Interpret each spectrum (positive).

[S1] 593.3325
138.094;5
142.938;4
168.087;4 "C5H14NO5+"
180.101;22
181.062;4
181.108;5
235.088;5 "C15H11N2O+"
263.136;4 "C9H19N4O5+"
274.134;4
298.958;5
299.138;10 "C17H19N2O3+"
301.110;7
301.158;100 "C22H21O+"
302.157;31
303.171;26 "C17H23N2O3+"
304.170;6 "C21H22NO+"
343.164;19 "C19H23N2O4+"
344.171;8
345.184;4 "C24H25O2+"
357.258;4 "C27H33+"
388.200;5
419.265;4 "C22H35N4O4+"
457.196;4
560.056;4
580.596;5
591.280;4
591.319;15
593.330;11 "C33H45N4O6+ precursor"
Assignment: Likely formula C33H44N4O6 ([M+H]+, ion C33H45N4O6+). Class: Tetrapyrroles and derivatives. Retention 6.0 min.
Candidates for C33H44N4O6 [M+H]+, with the chance of each: Urobilinogen, CCC1=C(C)C(Cc2[nH]c(Cc3[nH]c(CC4NC(=O)C(C)=C4CC)c(C)c3CCC(=O)O)c(CCC(=O)O)c2C)NC1=O, p=0.33 | CCC1=C(C)C(Cc2[nH]c(Cc3[nH]c(C=C4NC(O)C(C)C4CC)c(C)c3CCC(=O)O)c(CCC(=O)O)c2C)=NC1=O, p=0.08 | CCC1=C(C)C(Cc2[nH]c(Cc3[nH]c(CC4NC(=O)C(C)C4CC)c(C)c3CCC(=O)O)c(CCC(=O)O)c2C)=NC1=O, p=0.05 | CCC1=C(C)C(Cc2[nH]c(Cc3[nH]c(C=C4NC(=O)C(C)C4CC)c(C)c3CCC(O)O)c(CCC(=O)O)c2C)=NC1=O, p=0.04 | CCC1=C(C)C(=Cc2[nH]c(Cc3[nH]c(CC4NC(=O)C(C)C4CC)c(C)c3CCC(=O)O)c(CCC(=O)O)c2C)NC1=O, p=0.04 | not listed, p=0.46

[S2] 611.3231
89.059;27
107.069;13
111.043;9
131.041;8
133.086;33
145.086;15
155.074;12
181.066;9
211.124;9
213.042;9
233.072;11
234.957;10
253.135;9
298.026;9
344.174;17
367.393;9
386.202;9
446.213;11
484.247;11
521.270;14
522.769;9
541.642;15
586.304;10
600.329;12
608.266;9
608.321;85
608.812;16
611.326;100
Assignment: Fragments with one fitting formula: 107.069 C4H11O3+, 89.059 C4H9O2+. Retention 3.2 min.

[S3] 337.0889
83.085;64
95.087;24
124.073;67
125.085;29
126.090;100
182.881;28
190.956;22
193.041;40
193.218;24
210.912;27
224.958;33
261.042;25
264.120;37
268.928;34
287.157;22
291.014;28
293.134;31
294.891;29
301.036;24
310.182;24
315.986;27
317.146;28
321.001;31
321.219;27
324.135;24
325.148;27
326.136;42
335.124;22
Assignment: Fragments with one fitting formula: 95.087 C7H11+, 83.085 C6H11+. Retention 3.7 min.

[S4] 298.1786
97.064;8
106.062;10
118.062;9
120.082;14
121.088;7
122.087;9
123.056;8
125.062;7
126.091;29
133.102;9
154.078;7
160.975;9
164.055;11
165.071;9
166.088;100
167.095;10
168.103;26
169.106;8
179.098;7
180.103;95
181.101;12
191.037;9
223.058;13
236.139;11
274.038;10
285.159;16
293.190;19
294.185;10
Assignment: Fragments with one fitting formula: 166.088 C9H12NO2+, 133.102 C10H13+, 120.082 C8H10N+. Tentative formulas, best first: C19H24NO2+ (50% of fragment height). Retention 4.6 min.

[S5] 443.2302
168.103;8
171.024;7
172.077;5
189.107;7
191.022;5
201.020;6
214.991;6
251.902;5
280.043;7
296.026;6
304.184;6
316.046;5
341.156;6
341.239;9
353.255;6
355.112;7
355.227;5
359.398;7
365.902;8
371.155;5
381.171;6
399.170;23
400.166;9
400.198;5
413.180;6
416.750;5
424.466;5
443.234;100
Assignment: Composition C28H31N2O3+; not identified further. A better scan would help confirm this. Retention 5.0 min.

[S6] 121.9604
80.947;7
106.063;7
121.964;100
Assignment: Likely inorganic or metal-containing ion. A better scan would help confirm this. Retention 10.5 min.

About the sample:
Source: Homo sapiens
Acquired on: impact
Material: feces
Time: day 24
Extract: ethanol-water (9:1)
Method: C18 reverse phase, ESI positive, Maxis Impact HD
Clinical group: healthy
Title: Malawi Legume Study
